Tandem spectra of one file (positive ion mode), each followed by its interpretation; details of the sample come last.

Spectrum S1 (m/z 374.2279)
70.0654 22 C4H8N+
72.0810 13 C4H10N+
74.0603 6 C3H8NO+
84.0445 7 C4H6NO+
84.0809 9 C5H10N+
86.0965 100 C5H12N+
87.0997 6
104.0539 4
110.0714 5 C5H8N3+
116.0707 17 C5H10NO2+
129.1024 9 C6H13N2O+
130.0500 5 C5H8NO3+
147.0784 5
147.1150 4
148.0606 7 C5H10NO4+
173.1312 4
178.1229 7 C11H16NO+
188.0713 4
199.1808 32 C11H23N2O+
200.1841 6
214.1438 11 C11H20NO3+
227.1754 13 C12H23N2O2+
232.1179 16 C10H18NO5+
233.1288 4
261.1452 6 C11H21N2O5+
321.1802 17 C17H25N2O4+ loss of 2 H2O + NH3
339.1919 10 C17H27N2O5+ loss of H2O + NH3
357.2039 4 C17H29N2O6+ loss of NH3
ID: [M+H]+ of C17H31N3O6; a weak lead is Ile-Ile-Glu, CCC(C)C(N)C(=O)NC(C(=O)NC(CCC(=O)O)C(=O)O)C(C)CC or something close to it. RT = 1.6 min.
Chance of each structure for C17H31N3O6 [M+H]+: Ile-Ile-Glu, CCC(C)C(N)C(=O)NC(C(=O)NC(CCC(=O)O)C(=O)O)C(C)CC, p=0.15; Leu-Leu-Glu, CC(C)CC(N)C(=O)NC(CC(C)C)C(=O)NC(CCC(=O)O)C(=O)O, p=0.10; Ile-Leu-Glu, CCC(C)C(N)C(=O)NC(CC(C)C)C(=O)NC(CCC(=O)O)C(=O)O, p=0.07; Leu-Ile-Glu, CCC(C)C(NC(=O)C(N)CC(C)C)C(=O)NC(CCC(=O)O)C(=O)O, p=0.05; not listed, p=0.63

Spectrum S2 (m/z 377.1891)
70.0654 100 C4H8N+
72.0810 51 C4H10N+
74.0602 9 C3H8NO+
84.0445 10 C4H6NO+
84.0809 11 C5H10N+
86.0965 32 C5H12N+
98.0965 11 C6H12N+
102.0551 9 C4H8NO2+
104.0527 11
110.0715 8
116.0707 87 C5H10NO2+
120.0662 9 C4H10NO3+
120.0809 25 C8H10N+
132.0810 8 C9H10N+
136.0760 61 C8H10NO+
164.1071 7 C10H14NO+
169.1337 21 C9H17N2O+
187.0871 8 C11H11N2O+
197.1317 10 C15H17+
218.1022 10 C9H16NO5+
230.1133 12
231.0970 13 C9H15N2O5+
232.1179 41 C10H18NO5+
233.1287 8 C13H17N2O2+
235.1440 33 C13H19N2O2+
263.1385 10 C14H19N2O3+
279.1335 14 C14H19N2O4+ loss of C2H10O4
323.1962 24
ID: Tentative composition C16H29N2O8+. RT = 1.6 min

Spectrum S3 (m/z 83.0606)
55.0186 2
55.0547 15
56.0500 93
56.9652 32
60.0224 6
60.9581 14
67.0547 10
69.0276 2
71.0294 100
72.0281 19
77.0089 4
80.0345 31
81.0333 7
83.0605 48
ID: Tentative composition C4H7N2+. The call may need more than this one scan. Much of the strong signal is not assigned to this ion. RT = 1.6 min

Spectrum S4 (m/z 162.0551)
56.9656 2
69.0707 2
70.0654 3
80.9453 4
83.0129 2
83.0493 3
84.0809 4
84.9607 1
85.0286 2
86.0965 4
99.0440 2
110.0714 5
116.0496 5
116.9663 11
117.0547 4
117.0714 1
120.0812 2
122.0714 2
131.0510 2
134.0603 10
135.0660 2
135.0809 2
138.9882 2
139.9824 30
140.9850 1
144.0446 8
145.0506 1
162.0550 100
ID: Tentative composition C9H8NO2+. A better scan would help confirm this. RT = 1.6 min

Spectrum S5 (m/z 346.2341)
56.0499 3
70.0654 23 C4H8N+
72.0810 35 C4H10N+
74.0603 3
84.0444 4 C4H6NO+
84.0809 8 C5H10N+
85.0396 3
86.0965 100 C5H12N+
87.0998 7
102.0551 4 C4H8NO2+
104.0529 6
116.0708 4
118.0863 3
129.1025 5 C6H13N2O+
155.1200 4
171.1493 6 C9H19N2O+
183.1133 5 C9H15N2O2+
199.1450 3
199.1808 32 C11H23N2O+
200.1398 11 C9H18N3O2+
200.1841 5
201.1266 9 C14H17O+
201.1456 4
202.1080 9 C9H16NO4+
215.1391 18 C10H19N2O3+
227.1755 12 C12H23N2O2+
229.1186 10 C10H17N2O4+
233.1493 3
ID: [M+H]+ of C16H31N3O5; a weak lead is Leu-Leu-Thr, CC(C)CC(N)C(=O)NC(CC(C)C)C(=O)NC(C(=O)O)C(C)O or something close to it. RT = 1.7 min

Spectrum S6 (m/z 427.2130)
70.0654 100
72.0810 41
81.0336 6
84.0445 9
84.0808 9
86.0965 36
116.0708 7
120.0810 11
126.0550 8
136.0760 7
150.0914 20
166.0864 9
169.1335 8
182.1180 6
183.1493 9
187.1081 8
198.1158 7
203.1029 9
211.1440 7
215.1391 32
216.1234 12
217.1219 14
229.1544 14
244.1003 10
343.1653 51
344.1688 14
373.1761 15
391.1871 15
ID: Fragments with one fitting formula: 120.0810 C8H10N+, 116.0708 C5H10NO2+, 86.0965 C5H12N+, 84.0808 C5H10N+, 84.0445 C4H6NO+, 72.0810 C4H10N+, 70.0654 C4H8N+. RT = 1.7 min

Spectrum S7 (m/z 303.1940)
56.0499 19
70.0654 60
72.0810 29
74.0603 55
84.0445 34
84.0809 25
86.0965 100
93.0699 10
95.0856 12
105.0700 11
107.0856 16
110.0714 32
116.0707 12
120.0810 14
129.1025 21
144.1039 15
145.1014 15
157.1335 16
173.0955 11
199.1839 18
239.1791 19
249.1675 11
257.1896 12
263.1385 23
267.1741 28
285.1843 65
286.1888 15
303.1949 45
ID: Precursor loses H2O to 285.1843, 2 H2O to 267.1741, CH2O2 to 257.1896, CH2O2 + H2O to 239.1791. Fragments with one fitting formula: 145.1014 C11H13+, 107.0856 C8H11+, 105.0700 C8H9+, 95.0856 C7H11+, 93.0699 C7H9+, 86.0965 C5H12N+, 84.0809 C5H10N+, 84.0445 C4H6NO+, 74.0603 C3H8NO+, 72.0810 C4H10N+, 70.0654 C4H8N+, 56.0499 C3H6N+. RT = 1.7 min

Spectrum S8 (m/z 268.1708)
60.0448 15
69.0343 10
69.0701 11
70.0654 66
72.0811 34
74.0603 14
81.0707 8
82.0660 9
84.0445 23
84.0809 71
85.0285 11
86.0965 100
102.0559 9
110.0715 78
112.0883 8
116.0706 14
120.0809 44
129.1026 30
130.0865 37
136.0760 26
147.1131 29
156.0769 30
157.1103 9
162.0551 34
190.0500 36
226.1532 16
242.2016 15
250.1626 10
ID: Fragments with one fitting formula: 120.0809 C8H10N+, 86.0965 C5H12N+, 84.0809 C5H10N+, 84.0445 C4H6NO+, 82.0660 C5H8N+, 81.0707 C6H9+, 74.0603 C3H8NO+, 72.0811 C4H10N+, 70.0654 C4H8N+, 69.0701 C5H9+, 69.0343 C4H5O+, 60.0448 C2H6NO+. RT = 1.7 min

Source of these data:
Source: Mus musculus
Mass spectrometer: Q-Exactive
Preparation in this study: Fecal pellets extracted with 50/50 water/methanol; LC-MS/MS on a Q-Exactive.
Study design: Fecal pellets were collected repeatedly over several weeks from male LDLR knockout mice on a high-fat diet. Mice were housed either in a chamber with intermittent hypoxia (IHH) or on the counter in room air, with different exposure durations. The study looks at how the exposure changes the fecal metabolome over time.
Run details: time: collection 10; material: feces; latitude and longitude as deposited: 32.84 N, 117.26 W; dose: 8 weeks; extract: 50/50 water/methanol; cage: 4; setting: On counter; genotype: LDLR knockout; treatment: room air control; medium: high-fat diet
Study: Mouse Fecal Metabolites
Tags: Mouse, Fecal, Feces
Repository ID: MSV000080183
